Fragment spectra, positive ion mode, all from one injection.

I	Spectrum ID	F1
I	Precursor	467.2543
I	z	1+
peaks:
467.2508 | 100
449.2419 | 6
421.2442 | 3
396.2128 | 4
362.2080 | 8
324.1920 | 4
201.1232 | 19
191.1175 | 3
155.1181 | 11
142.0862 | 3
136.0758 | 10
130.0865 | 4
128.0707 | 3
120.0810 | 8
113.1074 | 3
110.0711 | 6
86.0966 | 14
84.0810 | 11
By mass alone: 155.1181 C8H15N2O+, 142.0862 C7H12NO2+, 136.0758 C8H10NO+, 130.0865 C6H12NO2+, 128.0707 C6H10NO2+, 120.0810 C8H10N+, 113.1074 C6H13N2+, 110.0711 C5H8N3+, 86.0966 C5H12N+, 84.0810 C5H10N+. Commonly read as 136.0758 (tyrosine immonium), 120.0810 (phenylalanine immonium), 110.0711 (histidine immonium), though other structures fit. Tentative formulas, best first: C19H39N4O7S+, score 0.10. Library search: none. RT 124 s.

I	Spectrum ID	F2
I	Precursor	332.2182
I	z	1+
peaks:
231.1708 | 5 [C11H23N2O3+ (loss of C4H7NO2)]
219.1341 | 10 [C9H19N2O4+ (loss of C6H11NO)]
215.1394 | 33 [C10H19N2O3+ (loss of C5H11NO2)]
201.1236 | 28 [C9H17N2O3+ (loss of C6H13NO2)]
187.1443 | 97 [C9H19N2O2+ (loss of C6H11NO3)]
173.1287 | 100 [C8H17N2O2+ (loss of C7H13NO3)]
143.1181 | 5 [C7H15N2O+ (loss of C8H15NO4)]
142.1229 | 10 [C8H16NO+ (loss of C7H14N2O4)]
129.1023 | 5 [C6H13N2O+]
128.1071 | 10 [C7H14NO+]
101.0711 | 22 [C4H9N2O+]
86.0966 | 34 [C5H12N+]
84.0446 | 5 [C4H6NO+]
C15H30N3O5+; most likely C15H29N3O5 as [M+H]+. No structure assigned. RT 125 s.
Structure candidates for C15H29N3O5 [M+H]+, most likely first: Thr-Val-Leu, CC(C)CC(NC(=O)C(NC(=O)C(N)C(C)O)C(C)C)C(=O)O (0.20); Thr-Val-Ile, CCC(C)C(NC(=O)C(NC(=O)C(N)C(C)O)C(C)C)C(=O)O (0.14); other (0.66)

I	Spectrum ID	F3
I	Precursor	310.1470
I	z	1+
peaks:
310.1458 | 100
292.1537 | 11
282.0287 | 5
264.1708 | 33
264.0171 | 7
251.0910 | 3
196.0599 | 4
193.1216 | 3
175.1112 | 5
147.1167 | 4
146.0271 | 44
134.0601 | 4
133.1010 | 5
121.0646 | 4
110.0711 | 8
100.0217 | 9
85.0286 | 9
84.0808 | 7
By mass alone: 147.1167 C11H15+, 133.1010 C10H13+, 121.0646 C8H9O+, 110.0711 C5H8N3+, 85.0286 C4H5O2+, 84.0808 C5H10N+. Commonly read as 110.0711 (histidine immonium), though other structures fit. No confident formula. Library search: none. RT 127 s.

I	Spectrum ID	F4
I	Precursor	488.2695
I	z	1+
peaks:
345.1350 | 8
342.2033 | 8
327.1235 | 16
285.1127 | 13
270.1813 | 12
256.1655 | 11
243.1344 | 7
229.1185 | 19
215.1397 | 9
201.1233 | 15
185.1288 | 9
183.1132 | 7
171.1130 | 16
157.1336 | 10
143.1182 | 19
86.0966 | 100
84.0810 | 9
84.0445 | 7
By mass alone: 171.1130 C8H15N2O2+, 157.1336 C8H17N2O+, 143.1182 C7H15N2O+, 86.0966 C5H12N+, 84.0810 C5H10N+, 84.0445 C4H6NO+. Commonly read as 86.0966 (leucine or isoleucine immonium), though other structures fit. No confident formula. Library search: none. RT 127 s.

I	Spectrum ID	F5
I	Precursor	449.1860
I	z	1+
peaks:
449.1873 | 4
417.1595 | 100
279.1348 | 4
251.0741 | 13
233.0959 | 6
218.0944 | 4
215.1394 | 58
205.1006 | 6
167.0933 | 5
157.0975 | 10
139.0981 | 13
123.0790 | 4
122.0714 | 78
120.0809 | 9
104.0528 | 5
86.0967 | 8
Losses from the precursor: CH4O to 417.1595. Tentative formulas, best first: C21H29N4O5S+, score 0.65. If right, neutral C21H28N4O5S, [M+H]+. Under C21H29N4O5S+: fragments: 417.1595 C20H25N4O4S+, 279.1348 C14H19N2O4+, 251.0741 C13H15O3S+, 215.1394 C10H19N2O3+, 167.0933 C7H11N4O+, 157.0975 C7H13N2O2+, 139.0981 C6H11N4+, 122.0714 C6H8N3+, 120.0809 C8H10N+, 104.0528 C4H10NS+, 86.0967 C5H12N+. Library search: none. RT 128 s.

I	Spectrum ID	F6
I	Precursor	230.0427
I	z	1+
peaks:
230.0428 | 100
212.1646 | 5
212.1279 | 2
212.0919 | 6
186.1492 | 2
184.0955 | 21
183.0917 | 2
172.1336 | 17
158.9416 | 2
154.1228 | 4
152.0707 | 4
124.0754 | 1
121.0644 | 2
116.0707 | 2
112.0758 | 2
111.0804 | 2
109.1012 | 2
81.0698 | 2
By mass alone: 121.0644 C8H9O+, 116.0707 C5H10NO2+. No confident formula. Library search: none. RT 128 s.

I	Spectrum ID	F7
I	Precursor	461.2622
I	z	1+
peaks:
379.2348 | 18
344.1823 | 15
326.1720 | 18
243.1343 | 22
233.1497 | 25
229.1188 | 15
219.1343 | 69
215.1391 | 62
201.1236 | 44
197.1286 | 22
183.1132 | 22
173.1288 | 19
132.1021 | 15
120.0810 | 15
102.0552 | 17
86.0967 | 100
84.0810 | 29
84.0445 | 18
By mass alone: 173.1288 C8H17N2O2+, 132.1021 C6H14NO2+, 120.0810 C8H10N+, 102.0552 C4H8NO2+, 86.0967 C5H12N+, 84.0810 C5H10N+, 84.0445 C4H6NO+. Commonly read as 86.0967 (leucine or isoleucine immonium), 84.0810 (lysine or pipecolate immonium), 84.0445 (glutamate or glutamine fragment), though other structures fit. No confident formula. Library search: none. RT 128 s.

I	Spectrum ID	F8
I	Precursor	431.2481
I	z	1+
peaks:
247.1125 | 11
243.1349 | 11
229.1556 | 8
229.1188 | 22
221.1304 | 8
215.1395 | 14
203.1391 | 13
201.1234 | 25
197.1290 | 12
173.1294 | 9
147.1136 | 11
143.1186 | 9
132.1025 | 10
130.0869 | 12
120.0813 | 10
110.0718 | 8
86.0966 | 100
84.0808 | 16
By mass alone: 132.1025 C6H14NO2+, 130.0869 C6H12NO2+, 120.0813 C8H10N+, 110.0718 C5H8N3+, 86.0966 C5H12N+, 84.0808 C5H10N+. Commonly read as 86.0966 (leucine or isoleucine immonium), 84.0808 (lysine or pipecolate immonium), though other structures fit. No confident formula. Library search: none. RT 128 s.

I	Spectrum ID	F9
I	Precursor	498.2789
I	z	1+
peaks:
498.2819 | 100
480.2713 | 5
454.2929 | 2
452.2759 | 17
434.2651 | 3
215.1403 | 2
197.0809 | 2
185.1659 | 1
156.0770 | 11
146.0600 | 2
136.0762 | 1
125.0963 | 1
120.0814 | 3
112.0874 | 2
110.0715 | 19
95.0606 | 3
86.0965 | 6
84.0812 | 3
By mass alone: 156.0770 C6H10N3O2+, 136.0762 C8H10NO+, 125.0963 C8H13O+, 120.0814 C8H10N+, 112.0874 C5H10N3+, 110.0715 C5H8N3+, 95.0606 C5H7N2+, 86.0965 C5H12N+, 84.0812 C5H10N+. Commonly read as 110.0715 (histidine immonium), 86.0965 (leucine or isoleucine immonium), though other structures fit. No confident formula. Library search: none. RT 129 s.

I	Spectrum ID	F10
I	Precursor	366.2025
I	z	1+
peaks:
366.1998 | 16 [precursor]
348.1862 | 11
325.1328 | 11
267.1347 | 18 [C13H19N2O4+ (loss of C5H9NO)]
249.1239 | 37 [C13H17N2O3+ (loss of C5H11NO2)]
221.1287 | 55 [C12H17N2O2+ (loss of C6H11NO3)]
219.1343 | 28 [C9H19N2O4+ (loss of C9H9NO)]
207.1130 | 13 [C11H15N2O2+ (loss of C7H13NO3)]
201.1237 | 30 [C9H17N2O3+ (loss of C9H11NO2)]
176.1072 | 69 [C11H14NO+ (loss of C7H14N2O4)]
173.1288 | 40 [C8H17N2O2+ (loss of C10H11NO3)]
166.0862 | 16 [C9H12NO2+]
136.0759 | 23 [C8H10NO+]
136.0620 | 8
128.1070 | 17 [C7H14NO+]
120.0808 | 100 [C8H10N+]
86.0967 | 9 [C5H12N+]
84.0810 | 10 [C5H10N+]
Tentatively Phe-Thr-Val, CC(C)C(NC(=O)C(NC(=O)C(N)Cc1ccccc1)C(C)O)C(=O)O or a related isomer (C18H27N3O5, [M+H]+). RT 129 s.
Structure candidates for C18H27N3O5 [M+H]+, most likely first: Phe-Thr-Val, CC(C)C(NC(=O)C(NC(=O)C(N)Cc1ccccc1)C(C)O)C(=O)O (0.56); other (0.44)

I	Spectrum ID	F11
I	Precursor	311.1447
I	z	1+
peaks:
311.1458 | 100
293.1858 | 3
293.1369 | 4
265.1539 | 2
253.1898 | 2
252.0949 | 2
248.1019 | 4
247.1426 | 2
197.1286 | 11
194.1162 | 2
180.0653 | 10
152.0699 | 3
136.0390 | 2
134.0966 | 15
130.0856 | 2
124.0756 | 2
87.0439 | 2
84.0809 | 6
By mass alone: 87.0439 C4H7O2+, 84.0809 C5H10N+. Commonly read as 84.0809 (lysine or pipecolate immonium), though other structures fit. No confident formula. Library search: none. RT 130 s.

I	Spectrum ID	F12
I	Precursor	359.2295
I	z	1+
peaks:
325.1764 | 5
228.1347 | 26 [C10H18N3O3+ (loss of C6H13NO2)]
200.1396 | 100 [C9H18N3O2+ (loss of C7H13NO3)]
183.1130 | 19 [C9H15N2O2+ (loss of C7H16N2O3)]
155.1180 | 20 [C8H15N2O+]
141.1023 | 12 [C7H13N2O+]
132.1022 | 6 [C6H14NO2+]
87.0556 | 4 [C3H7N2O+]
86.0966 | 70 [C5H12N+]
Tentatively Asn-Leu-Ile, CCC(C)C(NC(=O)C(CC(C)C)NC(=O)C(N)CC(N)=O)C(=O)O or a related isomer (C16H30N4O5, [M+H]+). Likely class: Polypeptides. RT 130 s.

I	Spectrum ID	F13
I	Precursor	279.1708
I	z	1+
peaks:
279.1705 | 12 [precursor]
166.0862 | 6 [C9H12NO2+ (loss of C6H11NO)]
120.0809 | 80 [C8H10N+ (loss of C7H13NO3)]
86.0966 | 100 [C5H12N+ (loss of C10H11NO3)]
Tentatively H-Leu-Phe-OH, CC(C)CC(N)C(=O)NC(Cc1ccccc1)C(=O)O or a related isomer (C15H22N2O3, [M+H]+). Likely class: Carboxylic acids and derivatives. RT 130 s.
Structure candidates for C15H22N2O3 [M+H]+, most likely first: H-Leu-Phe-OH, CC(C)CC(N)C(=O)NC(Cc1ccccc1)C(=O)O (0.53); H-Ile-Phe, CCC(C)C(N)C(=O)NC(Cc1ccccc1)C(=O)O (0.06); other (0.41)

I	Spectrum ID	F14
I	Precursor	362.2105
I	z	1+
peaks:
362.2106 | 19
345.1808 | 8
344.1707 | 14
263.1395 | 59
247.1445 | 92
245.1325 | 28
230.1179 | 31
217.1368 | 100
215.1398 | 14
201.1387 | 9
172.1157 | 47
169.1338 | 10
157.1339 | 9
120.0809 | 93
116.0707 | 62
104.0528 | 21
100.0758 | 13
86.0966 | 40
By mass alone: 169.1338 C9H17N2O+, 157.1339 C8H17N2O+, 120.0809 C8H10N+, 116.0707 C5H10NO2+, 100.0758 C5H10NO+, 86.0966 C5H12N+. Commonly read as 120.0809 (phenylalanine immonium), 86.0966 (leucine or isoleucine immonium), though other structures fit. Tentative formulas, best first: C16H32N3O4S+, score 0.31. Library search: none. RT 130 s.

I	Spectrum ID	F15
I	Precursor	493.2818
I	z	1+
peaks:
493.2816 | 100 [precursor]
476.2545 | 5 [C28H34N3O4+ (loss of NH3)]
464.2545 | 7 [C27H34N3O4+ (loss of CH3N)]
450.2384 | 5 [C26H32N3O4+ (loss of C2H5N)]
419.1970 | 3 [C25H27N2O4+ (loss of C3H10N2)]
322.1441 | 4 [C20H20NO3+ (loss of C8H17N3O)]
265.0862 | 27 [C17H13O3+]
251.0705 | 11 [C16H11O3+]
229.2025 | 9 [C11H25N4O+]
214.1915 | 5 [C11H24N3O+]
212.1759 | 4 [C11H22N3O+]
155.1180 | 16 [C8H15N2O+]
129.1388 | 3 [C7H17N2+]
120.0572 | 6 [C8H8O+•]
119.0493 | 7 [C8H7O+]
112.1122 | 4 [C7H14N+]
100.0757 | 4 [C5H10NO+]
98.0965 | 8 [C6H12N+]
Tentatively O=C1C2c3cc(ccc3OC2c2ccc(O)cc2)C2CC(O)=NCCCN1CCCCNCCCN2 or a related isomer (C28H36N4O4, [M+H]+). Likely class: 2-arylbenzofuran flavonoids. RT 131 s.
Structure candidates for C28H36N4O4 [M+H]+, most likely first: O=C1C2c3cc(ccc3OC2c2ccc(O)cc2)C2CC(O)=NCCCN1CCCCNCCCN2 (0.35); O=C1CC2NCCCNCCCCN(CCCN1)C(=O)C=Cc1ccc(O)c(c1)Oc1ccc2cc1 (0.12); O=C1CC2NCCCNCCCCN(CCCN1)C(=O)C1c3c(cccc32)OC1c1ccc(O)cc1 (0.11); O=C1CC2NCCCCNCCCN(CCCN1)C(=O)C1c3cc2ccc3OC1c1ccc(O)cc1 (0.06); other (0.36)

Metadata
Sample origin: Mus musculus
MS platform: Q Exactive
Preparation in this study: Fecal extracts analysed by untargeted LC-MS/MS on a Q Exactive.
Sample: material: feces; medium: high-fat diet; treatment: BSH inactive (BSH-)
Data set: BSH diet mouse fecal QE
MassIVE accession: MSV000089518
